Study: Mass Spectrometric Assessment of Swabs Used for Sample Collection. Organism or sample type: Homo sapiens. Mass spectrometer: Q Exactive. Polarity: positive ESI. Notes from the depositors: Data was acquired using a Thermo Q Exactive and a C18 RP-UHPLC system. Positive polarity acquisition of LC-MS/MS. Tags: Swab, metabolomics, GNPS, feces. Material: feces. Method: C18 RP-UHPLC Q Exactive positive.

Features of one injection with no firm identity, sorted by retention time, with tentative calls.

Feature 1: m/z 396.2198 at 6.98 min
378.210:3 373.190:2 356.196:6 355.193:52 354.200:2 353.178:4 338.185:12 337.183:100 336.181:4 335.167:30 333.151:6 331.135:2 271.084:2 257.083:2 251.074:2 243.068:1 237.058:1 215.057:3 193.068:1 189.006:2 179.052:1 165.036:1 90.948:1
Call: Candidate ion formulas, none certain: C21H34NO4S+ (72% of fragment height). Top candidate: [M+H]+ of C21H33NO4S. If C21H34NO4S+: main product ions: 355.193 C19H31O4S+, 353.178 C19H29O4S+, 337.183 C19H29O3S+, 335.167 C19H27O3S+, 333.151 C19H25O3S+.

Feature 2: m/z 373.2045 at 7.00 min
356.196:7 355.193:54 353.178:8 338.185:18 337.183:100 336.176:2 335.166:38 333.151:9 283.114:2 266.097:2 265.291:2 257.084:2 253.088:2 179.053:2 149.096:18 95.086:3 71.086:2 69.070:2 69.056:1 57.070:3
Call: Losses from the precursor: H2O to 355.193, 2 H2O to 337.183. Candidate ion formulas, none certain: C20H26FN4O2+ (81% of fragment height); C19H33O5S+ (71% of fragment height). Top candidate: [M+H]+ of C20H25FN4O2. If C20H26FN4O2+: fragments: 355.193 C20H24FN4O+, 337.183 C20H22FN4+.

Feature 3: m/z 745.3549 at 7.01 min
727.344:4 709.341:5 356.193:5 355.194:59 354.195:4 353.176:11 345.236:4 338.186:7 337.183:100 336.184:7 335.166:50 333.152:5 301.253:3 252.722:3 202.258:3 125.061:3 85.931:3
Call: No annotation.

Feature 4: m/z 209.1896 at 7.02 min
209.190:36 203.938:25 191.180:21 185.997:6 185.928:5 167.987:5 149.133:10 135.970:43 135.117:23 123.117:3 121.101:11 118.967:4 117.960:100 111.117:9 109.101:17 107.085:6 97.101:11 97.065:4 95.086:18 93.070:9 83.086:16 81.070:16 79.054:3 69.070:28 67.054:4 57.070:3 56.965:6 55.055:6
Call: Ion formula C14H25O+; adduct and structure open.

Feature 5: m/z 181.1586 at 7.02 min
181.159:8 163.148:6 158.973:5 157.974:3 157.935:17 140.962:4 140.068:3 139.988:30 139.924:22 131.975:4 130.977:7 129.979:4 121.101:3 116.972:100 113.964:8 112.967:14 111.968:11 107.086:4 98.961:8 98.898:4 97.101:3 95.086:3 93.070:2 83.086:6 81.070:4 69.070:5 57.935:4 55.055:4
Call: Ion formula C12H21O+; adduct and structure open. Much of the strong signal is not assigned to this ion.

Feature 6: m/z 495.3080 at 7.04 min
447.345:2 247.057:1 229.048:11[C6H14O7P+] 173.021:20[C3H10O6P+] 155.011:100[C3H8O5P+] 123.117:2 111.117:2 109.101:5[C8H13+] 98.984:54[H4O4P+] 97.101:4 95.086:10[C7H11+] 93.070:1 83.086:5[C6H11+] 81.070:10[C6H9+] 69.070:4 67.055:6[C5H7+] 57.070:2 57.034:2
Call: Ion C24H48O8P+, likely [M+H]+ of C24H47O8P; structure open. Class: Glycerophospholipids.

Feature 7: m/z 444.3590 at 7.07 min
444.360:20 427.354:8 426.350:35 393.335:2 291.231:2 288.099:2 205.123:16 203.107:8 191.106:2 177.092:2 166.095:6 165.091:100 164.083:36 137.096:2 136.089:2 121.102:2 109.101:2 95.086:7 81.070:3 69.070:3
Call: Losses from the precursor: H2O to 426.350. Candidate ion formulas, none certain: C27H46N3O2+ (93% of fragment height). Top candidate: [M+H]+ of C27H45N3O2. If C27H46N3O2+: assigned ions: 426.350 C27H44N3O+, 205.123 C13H17O2+, 203.107 C13H15O2+, 165.091 C10H13O2+, 95.086 C7H11+.

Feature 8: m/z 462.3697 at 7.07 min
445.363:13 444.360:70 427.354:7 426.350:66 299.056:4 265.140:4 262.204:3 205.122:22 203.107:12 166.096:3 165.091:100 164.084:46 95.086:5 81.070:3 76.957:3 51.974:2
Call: Losses from the precursor: H2O to 444.360, 2 H2O to 426.350. Candidate ion formulas, none certain: C27H48N3O3+ (80% of fragment height); C25H53NO4P+ (73% of fragment height). Top candidate: [M+H]+ of C27H47N3O3. If C27H48N3O3+: main product ions: 444.360 C27H46N3O2+, 426.350 C27H44N3O+, 205.122 C13H17O2+, 203.107 C13H15O2+, 165.091 C10H13O2+, 95.086 C7H11+.

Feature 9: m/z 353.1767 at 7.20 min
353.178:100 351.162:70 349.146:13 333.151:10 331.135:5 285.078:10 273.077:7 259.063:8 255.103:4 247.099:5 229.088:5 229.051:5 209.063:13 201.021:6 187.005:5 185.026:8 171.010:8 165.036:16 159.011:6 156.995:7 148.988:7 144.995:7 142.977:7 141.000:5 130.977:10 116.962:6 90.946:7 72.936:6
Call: Reads as iron adduct ion (FeC18H33O3+).

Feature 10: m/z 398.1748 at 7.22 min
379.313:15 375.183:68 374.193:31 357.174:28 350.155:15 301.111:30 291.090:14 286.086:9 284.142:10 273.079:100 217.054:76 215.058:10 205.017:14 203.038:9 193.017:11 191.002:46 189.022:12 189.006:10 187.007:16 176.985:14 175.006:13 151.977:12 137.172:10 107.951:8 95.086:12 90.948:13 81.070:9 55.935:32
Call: Small ions: 95.086 C7H11+, 81.070 C6H9+.

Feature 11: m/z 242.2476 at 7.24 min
242.248:100[C15H32NO+ precursor] 237.877:1 236.878:10 235.803:1 231.900:10 226.895:1 218.868:2 213.887:1 210.900:1 209.884:2 208.884:15 163.854:1 131.974:2 116.107:2[C6H14NO+] 113.964:4 102.971:1 102.091:6[C5H12NO+] 88.076:10[C4H10NO+] 85.101:5[C6H13+] 84.960:5 83.085:1[C6H11+] 74.060:2[C3H8NO+] 72.937:1 71.086:9[C5H11+] 69.070:4[C5H9+] 57.070:14[C4H9+] 55.055:1[C4H7+]
Call: Ion C15H32NO+, likely [M+H]+ of C15H31NO; structure open. Class: Fatty Acyls.
Chance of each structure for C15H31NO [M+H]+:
- 0.44 Pentadecanamide, CCCCCCCCCCCCCCC(N)=O
- 0.56 not listed

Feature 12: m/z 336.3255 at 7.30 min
336.327:62[C22H42NO+ precursor] 320.305:10 319.299:82[C22H39O+] 301.288:46[C22H37+] 290.877:25 175.149:12[C13H19+] 161.133:15[C12H17+] 149.133:12[C11H17+] 147.117:31[C11H15+] 137.132:13[C10H17+] 135.117:35[C10H15+] 133.101:13[C10H13+] 123.117:35[C9H15+] 121.101:31[C9H13+] 119.086:12[C9H11+] 114.091:13[C6H12NO+] 111.117:11[C8H15+] 109.101:48[C8H13+] 107.086:11[C8H11+] 100.075:10[C5H10NO+] 97.101:57[C7H13+] 95.086:100[C7H11+] 83.086:64[C6H11+] 81.070:91[C6H9+] 69.070:53[C5H9+] 67.055:31[C5H7+] 57.070:35[C4H9+] 55.055:11[C4H7+]
Call: A weak lead: FA 22:2 amide, C22H41NO, [M+H]+.

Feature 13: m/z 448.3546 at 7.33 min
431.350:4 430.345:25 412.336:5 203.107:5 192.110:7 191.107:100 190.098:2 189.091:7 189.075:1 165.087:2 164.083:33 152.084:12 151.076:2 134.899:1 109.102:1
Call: Losses from the precursor: H2O to 430.345. Candidate ion formulas, none certain: C24H51NO4P+ (81% of fragment height); C26H46N3O3+ (81% of fragment height). Top candidate: [M+H]+ of C24H50NO4P.

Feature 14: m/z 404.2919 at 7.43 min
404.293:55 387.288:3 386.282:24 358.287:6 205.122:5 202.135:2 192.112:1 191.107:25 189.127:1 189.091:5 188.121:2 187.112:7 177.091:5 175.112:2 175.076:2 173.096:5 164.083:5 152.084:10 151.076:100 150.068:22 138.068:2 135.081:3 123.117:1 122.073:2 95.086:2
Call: Losses from the precursor: H2O to 386.282. Candidate ion formulas, none certain: C23H38N3O3+ (100% of fragment height); C22H43ClNO3+ (100% of fragment height). Top candidate: [M+H]+ of C23H37N3O3. If C23H38N3O3+: assigned ions: 386.282 C23H36N3O2+, 358.287 C22H36N3O+, 205.122 C13H17O2+, 191.107 C12H15O2+, 189.091 C12H13O2+, 187.112 C13H15O+, 177.091 C11H13O2+, 173.096 C12H13O+, 151.076 C9H11O2+.

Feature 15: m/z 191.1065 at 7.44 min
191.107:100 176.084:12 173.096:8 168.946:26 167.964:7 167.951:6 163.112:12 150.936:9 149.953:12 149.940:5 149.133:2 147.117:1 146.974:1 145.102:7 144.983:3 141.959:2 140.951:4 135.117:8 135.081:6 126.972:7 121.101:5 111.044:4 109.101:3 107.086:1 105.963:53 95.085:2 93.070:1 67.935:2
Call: Ion formula probably C12H15O2+.

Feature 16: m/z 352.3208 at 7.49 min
352.321:31[C22H42NO2+ precursor] 336.300:8 335.295:64[C22H39O2+] 317.281:9 268.721:6 191.178:5 175.149:6[C13H19+] 167.187:5 137.132:10[C10H17+] 135.117:11[C10H15+] 123.117:38[C9H15+] 121.102:8[C9H13+] 117.133:5 111.116:6[C8H15+] 111.080:6[C7H11O+] 109.102:53[C8H13+] 97.101:12[C7H13+] 95.086:83[C7H11+] 83.086:20[C6H11+] 81.070:100[C6H9+] 69.070:13[C5H9+] 67.055:57[C5H7+] 57.070:29[C4H9+] 55.055:11[C4H7+]
Call: Ion C22H42NO2+, likely [M+NH4]+ of C22H38O2; structure open. Class: Fatty Acyls.

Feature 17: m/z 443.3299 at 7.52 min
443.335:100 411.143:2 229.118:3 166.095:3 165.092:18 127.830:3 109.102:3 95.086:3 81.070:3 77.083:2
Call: Small ions: 109.102 C8H13+, 95.086 C7H11+, 81.070 C6H9+. Candidate ion formulas, none certain: C24H47N2O3S+ (54% of fragment height).

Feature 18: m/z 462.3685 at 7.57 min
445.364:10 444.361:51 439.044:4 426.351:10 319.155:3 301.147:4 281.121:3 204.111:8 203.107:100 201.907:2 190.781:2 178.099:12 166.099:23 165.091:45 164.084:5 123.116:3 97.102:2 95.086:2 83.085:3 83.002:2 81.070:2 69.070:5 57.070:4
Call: Candidate ion formulas, none certain: C27H48N3O3+ (79% of fragment height); C25H53NO4P+ (79% of fragment height). Top candidate: [M+H]+ of C27H47N3O3. If C27H48N3O3+: peaks explained: 444.361 C27H46N3O2+, 426.351 C27H44N3O+, 203.107 C13H15O2+, 165.091 C10H13O2+, 69.070 C5H9+.

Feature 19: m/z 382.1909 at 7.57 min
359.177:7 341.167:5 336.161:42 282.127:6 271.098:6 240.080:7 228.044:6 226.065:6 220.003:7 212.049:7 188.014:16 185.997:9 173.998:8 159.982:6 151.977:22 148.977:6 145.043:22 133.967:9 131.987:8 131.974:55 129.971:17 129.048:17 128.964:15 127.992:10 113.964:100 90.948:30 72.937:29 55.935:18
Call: Reads as iron adduct ion (FeC18H34N2O3+).
